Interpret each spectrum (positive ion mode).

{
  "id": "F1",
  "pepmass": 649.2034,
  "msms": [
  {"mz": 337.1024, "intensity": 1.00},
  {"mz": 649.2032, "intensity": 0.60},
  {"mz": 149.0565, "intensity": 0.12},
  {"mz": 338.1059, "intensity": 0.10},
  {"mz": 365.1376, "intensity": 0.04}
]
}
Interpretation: Formula candidates: C24H38N2NaO17+ 0.09. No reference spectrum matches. RT 8.0 min.

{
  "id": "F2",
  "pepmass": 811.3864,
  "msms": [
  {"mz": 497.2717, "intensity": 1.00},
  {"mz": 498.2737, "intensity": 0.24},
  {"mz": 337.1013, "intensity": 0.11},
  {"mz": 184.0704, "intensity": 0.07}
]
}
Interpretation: Ion C42H60NaO14+, likely [M+Na]+ of C42H60O14; structure open. RT 8.0 min.

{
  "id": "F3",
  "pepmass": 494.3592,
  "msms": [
  {"mz": 322.3456, "intensity": 1.00, "label": "C22H44N+"},
  {"mz": 340.3560, "intensity": 0.39, "label": "C22H46NO+"},
  {"mz": 439.1911, "intensity": 0.14},
  {"mz": 155.0090, "intensity": 0.13, "label": "C3H8O5P+"},
  {"mz": 341.3582, "intensity": 0.11},
  {"mz": 323.3343, "intensity": 0.09},
  {"mz": 133.0955, "intensity": 0.09},
  {"mz": 123.1130, "intensity": 0.07},
  {"mz": 363.1660, "intensity": 0.07},
  {"mz": 251.0435, "intensity": 0.06}
]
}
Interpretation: Probably LPE O-20:1, C25H52NO6P, as [M+H]+. RT 8.2 min.

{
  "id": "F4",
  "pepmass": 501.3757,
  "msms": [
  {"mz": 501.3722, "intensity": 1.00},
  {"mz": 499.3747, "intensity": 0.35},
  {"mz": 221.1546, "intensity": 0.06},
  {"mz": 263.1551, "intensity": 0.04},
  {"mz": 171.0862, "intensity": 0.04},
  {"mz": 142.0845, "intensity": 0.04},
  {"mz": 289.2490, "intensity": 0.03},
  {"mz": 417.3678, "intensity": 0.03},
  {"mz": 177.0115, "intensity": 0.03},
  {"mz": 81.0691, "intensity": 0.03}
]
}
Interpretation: Ion formula probably C26H54NaO7+. This ion alone may not settle the call. RT 8.3 min.

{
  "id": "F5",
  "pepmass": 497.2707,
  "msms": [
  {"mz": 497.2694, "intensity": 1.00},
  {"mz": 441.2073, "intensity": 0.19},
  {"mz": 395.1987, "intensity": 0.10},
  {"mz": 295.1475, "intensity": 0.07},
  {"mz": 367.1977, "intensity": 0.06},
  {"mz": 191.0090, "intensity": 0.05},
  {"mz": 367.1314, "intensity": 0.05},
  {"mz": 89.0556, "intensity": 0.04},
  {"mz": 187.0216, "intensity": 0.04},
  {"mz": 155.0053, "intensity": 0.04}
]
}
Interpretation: Composition C24H42NaO9+; not identified further. This ion alone may not settle the call. RT 8.0 min.

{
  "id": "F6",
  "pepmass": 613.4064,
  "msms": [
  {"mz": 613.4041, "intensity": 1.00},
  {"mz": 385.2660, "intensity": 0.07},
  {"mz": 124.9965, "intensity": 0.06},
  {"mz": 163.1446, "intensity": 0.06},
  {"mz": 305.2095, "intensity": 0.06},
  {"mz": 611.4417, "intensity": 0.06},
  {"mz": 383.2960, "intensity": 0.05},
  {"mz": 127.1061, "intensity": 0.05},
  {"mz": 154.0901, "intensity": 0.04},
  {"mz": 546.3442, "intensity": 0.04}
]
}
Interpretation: Ion formula probably C35H58NaO7+. A better scan would help confirm this. RT 8.3 min.

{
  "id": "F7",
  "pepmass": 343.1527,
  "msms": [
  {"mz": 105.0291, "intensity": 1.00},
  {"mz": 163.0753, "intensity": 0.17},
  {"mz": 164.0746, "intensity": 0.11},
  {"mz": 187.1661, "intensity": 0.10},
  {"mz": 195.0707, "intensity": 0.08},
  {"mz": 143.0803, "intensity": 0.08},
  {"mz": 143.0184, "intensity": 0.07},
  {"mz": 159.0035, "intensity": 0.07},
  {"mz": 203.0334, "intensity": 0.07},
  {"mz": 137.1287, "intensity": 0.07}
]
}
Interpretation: Composition C20H23O5+; not identified further. Some main peaks are unassigned, so the spectrum may be mixed. RT 8.2 min.

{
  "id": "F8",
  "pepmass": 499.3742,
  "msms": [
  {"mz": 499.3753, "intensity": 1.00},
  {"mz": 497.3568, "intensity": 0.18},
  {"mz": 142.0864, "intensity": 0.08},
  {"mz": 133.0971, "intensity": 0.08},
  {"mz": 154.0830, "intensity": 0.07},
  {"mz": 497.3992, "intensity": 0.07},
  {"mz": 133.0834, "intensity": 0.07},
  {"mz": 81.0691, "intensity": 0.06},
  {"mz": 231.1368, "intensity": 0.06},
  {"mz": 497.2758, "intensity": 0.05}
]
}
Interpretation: Ion formula probably C30H52NaO4+. RT 8.2 min.

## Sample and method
Source: Homo sapiens
Acquired on: maXis
Study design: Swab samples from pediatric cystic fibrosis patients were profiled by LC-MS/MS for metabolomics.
Clinical group: pediatric cystic fibrosis
Method: maXis LC-MS/MS
Project: Pediatric CF samples
Tags: Cystic fibrosis, pediatric
